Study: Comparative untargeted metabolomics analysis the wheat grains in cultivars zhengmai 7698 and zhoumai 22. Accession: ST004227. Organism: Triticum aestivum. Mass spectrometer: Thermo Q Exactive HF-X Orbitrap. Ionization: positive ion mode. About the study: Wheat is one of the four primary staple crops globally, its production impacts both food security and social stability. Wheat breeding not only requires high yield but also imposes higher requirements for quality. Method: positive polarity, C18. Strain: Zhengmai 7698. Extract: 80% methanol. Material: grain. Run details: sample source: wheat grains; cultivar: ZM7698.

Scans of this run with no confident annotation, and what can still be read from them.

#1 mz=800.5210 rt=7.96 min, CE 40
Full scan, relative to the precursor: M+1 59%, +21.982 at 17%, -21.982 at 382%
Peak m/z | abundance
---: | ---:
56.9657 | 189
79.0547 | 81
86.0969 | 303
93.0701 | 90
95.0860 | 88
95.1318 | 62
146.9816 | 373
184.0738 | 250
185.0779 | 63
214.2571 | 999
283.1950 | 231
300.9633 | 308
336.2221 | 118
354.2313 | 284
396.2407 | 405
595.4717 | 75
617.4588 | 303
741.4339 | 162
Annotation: Ion formula probably C44H76NNaO8P+. Likely class: Glycerophospholipids.
Annotated peaks: m/z 79.0547 C6H7+; m/z 86.0969 C5H12N+; m/z 93.0701 C7H9+; m/z 95.0860 C7H11+; m/z 146.9816 C2H5NaO4P+; m/z 283.1950 C19H25NO+•; m/z 617.4588 C41H61O4+

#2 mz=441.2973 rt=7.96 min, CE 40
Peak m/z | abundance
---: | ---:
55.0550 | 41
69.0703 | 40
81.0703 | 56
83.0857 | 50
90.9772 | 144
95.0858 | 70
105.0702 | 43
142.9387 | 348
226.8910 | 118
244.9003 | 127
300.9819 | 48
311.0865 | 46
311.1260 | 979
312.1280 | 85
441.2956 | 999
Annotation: Low-mass fragments fit 95.0858 C7H11+, 83.0857 C6H11+, 81.0703 C6H9+. The spectrum may be mixed.

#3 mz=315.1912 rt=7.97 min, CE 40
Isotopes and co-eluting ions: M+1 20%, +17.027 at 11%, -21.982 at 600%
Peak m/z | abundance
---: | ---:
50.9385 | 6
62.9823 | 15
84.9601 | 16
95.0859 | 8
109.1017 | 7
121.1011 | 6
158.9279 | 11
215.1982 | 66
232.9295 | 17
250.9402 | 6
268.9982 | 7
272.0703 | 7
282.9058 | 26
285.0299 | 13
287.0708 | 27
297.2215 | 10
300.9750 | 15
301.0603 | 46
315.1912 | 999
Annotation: Low-mass fragments fit 121.1011 C9H13+, 109.1017 C8H13+, 95.0859 C7H11+.

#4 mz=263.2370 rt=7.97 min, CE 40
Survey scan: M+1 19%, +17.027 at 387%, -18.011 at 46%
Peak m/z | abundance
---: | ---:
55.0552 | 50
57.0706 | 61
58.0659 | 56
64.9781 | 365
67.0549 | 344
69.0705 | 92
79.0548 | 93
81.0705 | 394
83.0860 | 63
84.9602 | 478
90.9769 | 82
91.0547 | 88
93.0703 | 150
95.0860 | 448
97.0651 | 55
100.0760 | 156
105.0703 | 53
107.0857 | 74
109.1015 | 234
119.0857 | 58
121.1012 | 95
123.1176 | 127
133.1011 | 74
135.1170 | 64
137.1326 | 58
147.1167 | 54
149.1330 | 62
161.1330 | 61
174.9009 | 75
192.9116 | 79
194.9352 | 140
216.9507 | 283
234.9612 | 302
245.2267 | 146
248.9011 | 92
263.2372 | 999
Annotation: Ion formula C18H31O+; adduct and structure open.
Annotated peaks: m/z 55.0552 C4H7+; m/z 57.0706 C4H9+; m/z 67.0549 C5H7+; m/z 69.0705 C5H9+; m/z 79.0548 C6H7+; m/z 81.0705 C6H9+; m/z 83.0860 C6H11+; m/z 91.0547 C7H7+; m/z 93.0703 C7H9+; m/z 95.0860 C7H11+; m/z 97.0651 C6H9O+; m/z 105.0703 C8H9+; m/z 107.0857 C8H11+; m/z 109.1015 C8H13+; m/z 119.0857 C9H11+; m/z 121.1012 C9H13+; m/z 123.1176 C9H15+; m/z 133.1011 C10H13+; m/z 135.1170 C10H15+; m/z 137.1326 C10H17+; m/z 147.1167 C11H15+; m/z 149.1330 C11H17+; m/z 161.1330 C12H17+; m/z 245.2267 C18H29+ (loss of H2O); m/z 263.2372 C18H31O+ precursor

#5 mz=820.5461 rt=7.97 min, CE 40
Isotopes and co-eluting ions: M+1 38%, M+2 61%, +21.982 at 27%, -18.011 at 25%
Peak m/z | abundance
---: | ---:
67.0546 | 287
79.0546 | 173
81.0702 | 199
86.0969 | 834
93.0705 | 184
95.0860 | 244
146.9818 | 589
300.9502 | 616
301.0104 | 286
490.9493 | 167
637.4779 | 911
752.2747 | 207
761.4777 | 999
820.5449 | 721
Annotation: Ion formula probably C44H80NNaO9P+.
Annotated peaks: m/z 67.0546 C5H7+; m/z 79.0546 C6H7+; m/z 81.0702 C6H9+; m/z 86.0969 C5H12N+; m/z 93.0705 C7H9+; m/z 95.0860 C7H11+; m/z 146.9818 C2H5NaO4P+; m/z 637.4779 C41H66O3P+; m/z 761.4777 C41H71NaO9P+ (loss of C3H9N); m/z 820.5449 C44H80NNaO9P+ precursor

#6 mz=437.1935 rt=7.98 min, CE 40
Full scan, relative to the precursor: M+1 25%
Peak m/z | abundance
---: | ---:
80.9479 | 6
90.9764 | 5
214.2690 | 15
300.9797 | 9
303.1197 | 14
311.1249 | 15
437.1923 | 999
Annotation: Ion formula probably C24H30NaO6+.

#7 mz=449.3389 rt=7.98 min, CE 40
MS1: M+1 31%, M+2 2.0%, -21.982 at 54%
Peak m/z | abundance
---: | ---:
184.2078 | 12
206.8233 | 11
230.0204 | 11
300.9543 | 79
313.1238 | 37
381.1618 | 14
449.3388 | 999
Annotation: Ion formula probably C29H46NaO2+. This ion alone may not settle the call.

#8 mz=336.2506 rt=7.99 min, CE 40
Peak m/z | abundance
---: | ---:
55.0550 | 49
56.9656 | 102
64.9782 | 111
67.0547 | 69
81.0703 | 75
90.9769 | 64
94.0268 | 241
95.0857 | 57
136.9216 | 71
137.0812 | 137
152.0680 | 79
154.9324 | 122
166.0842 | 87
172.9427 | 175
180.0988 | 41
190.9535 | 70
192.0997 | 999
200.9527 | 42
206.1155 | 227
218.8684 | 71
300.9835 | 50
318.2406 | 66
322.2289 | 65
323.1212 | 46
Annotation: Low-mass fragments fit 95.0857 C7H11+, 81.0703 C6H9+, 67.0547 C5H7+. Candidate ion formulas, none certain: C18H35NNaO3+ (score 0.08, explains 57%). The spectrum may be mixed.

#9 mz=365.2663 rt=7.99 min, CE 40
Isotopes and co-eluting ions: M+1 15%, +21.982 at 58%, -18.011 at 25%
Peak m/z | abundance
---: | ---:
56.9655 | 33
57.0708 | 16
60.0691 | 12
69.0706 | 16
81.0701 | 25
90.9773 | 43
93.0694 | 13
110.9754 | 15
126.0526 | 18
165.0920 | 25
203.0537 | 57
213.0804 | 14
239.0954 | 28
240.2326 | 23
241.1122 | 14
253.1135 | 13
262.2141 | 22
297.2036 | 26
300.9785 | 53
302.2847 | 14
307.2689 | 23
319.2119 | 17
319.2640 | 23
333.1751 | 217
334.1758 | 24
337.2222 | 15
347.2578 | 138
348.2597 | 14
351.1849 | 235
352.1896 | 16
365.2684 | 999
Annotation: Neutral losses: H2O to 347.2578, C5H8 to 297.2036. Low-mass fragments fit 165.0920 C10H13O2+, 81.0701 C6H9+, 69.0706 C5H9+, 57.0708 C4H9+.

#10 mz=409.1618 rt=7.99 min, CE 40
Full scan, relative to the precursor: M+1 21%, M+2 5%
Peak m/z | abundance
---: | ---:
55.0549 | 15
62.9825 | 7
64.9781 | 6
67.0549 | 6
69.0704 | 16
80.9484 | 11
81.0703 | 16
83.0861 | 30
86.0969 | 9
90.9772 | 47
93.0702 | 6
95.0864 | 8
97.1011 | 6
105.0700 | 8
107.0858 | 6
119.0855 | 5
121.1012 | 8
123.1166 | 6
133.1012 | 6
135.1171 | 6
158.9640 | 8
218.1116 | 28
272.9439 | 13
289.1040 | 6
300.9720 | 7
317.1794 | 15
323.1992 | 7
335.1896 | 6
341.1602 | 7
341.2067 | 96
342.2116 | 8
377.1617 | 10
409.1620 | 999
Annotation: Low-mass fragments fit 135.1171 C10H15+, 133.1012 C10H13+, 123.1166 C9H15+, 121.1012 C9H13+, 119.0855 C9H11+, 107.0858 C8H11+, 105.0700 C8H9+, 97.1011 C7H13+, 95.0864 C7H11+, 93.0702 C7H9+, 86.0969 C5H12N+, 83.0861 C6H11+, 81.0703 C6H9+, 69.0704 C5H9+, 67.0549 C5H7+, 55.0549 C4H7+.

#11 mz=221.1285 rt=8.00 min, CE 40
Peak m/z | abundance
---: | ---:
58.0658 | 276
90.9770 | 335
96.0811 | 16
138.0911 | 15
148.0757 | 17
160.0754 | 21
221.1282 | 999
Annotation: Ion formula C12H17N2O2+; adduct and structure open. The spectrum may be mixed.

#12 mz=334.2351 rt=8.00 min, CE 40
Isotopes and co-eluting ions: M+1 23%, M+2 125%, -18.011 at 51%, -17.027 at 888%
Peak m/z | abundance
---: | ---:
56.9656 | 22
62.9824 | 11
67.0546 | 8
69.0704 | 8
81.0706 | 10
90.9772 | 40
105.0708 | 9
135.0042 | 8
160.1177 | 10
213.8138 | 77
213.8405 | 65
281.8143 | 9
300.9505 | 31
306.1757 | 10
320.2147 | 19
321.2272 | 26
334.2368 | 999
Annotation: Low-mass fragments fit 105.0708 C8H9+, 81.0706 C6H9+, 69.0704 C5H9+, 67.0546 C5H7+.

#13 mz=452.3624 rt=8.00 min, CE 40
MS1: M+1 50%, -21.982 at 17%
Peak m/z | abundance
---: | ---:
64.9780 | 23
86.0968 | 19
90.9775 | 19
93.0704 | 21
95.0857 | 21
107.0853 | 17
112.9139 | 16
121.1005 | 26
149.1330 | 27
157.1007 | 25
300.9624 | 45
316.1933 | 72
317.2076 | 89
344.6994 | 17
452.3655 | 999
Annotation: Low-mass fragments fit 149.1330 C11H17+, 107.0853 C8H11+, 95.0857 C7H11+, 93.0704 C7H9+, 86.0968 C5H12N+.

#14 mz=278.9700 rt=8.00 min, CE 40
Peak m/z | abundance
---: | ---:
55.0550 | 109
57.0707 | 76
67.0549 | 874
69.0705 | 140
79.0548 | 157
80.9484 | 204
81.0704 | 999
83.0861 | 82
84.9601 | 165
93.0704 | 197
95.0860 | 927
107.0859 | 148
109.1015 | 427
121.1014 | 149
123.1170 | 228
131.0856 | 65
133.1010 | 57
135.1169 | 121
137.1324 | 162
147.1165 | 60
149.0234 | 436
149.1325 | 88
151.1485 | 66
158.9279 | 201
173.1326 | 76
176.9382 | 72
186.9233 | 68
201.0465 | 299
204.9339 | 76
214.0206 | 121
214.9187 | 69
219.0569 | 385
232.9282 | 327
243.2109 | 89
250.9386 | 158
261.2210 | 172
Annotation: Neutral losses: C2H6O to 232.9282. Low-mass fragments fit 69.0705 C5H9+, 67.0549 C5H7+, 57.0707 C4H9+, 55.0550 C4H7+. The spectrum may be mixed.

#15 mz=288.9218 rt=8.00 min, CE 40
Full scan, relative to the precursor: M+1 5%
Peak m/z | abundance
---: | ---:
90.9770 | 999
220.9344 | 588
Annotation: Reads as inorganic or metal-containing ion.

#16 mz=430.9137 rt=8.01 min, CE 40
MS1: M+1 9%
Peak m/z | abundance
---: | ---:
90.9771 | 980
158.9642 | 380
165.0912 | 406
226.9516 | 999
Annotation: Reads as inorganic or metal-containing ion.
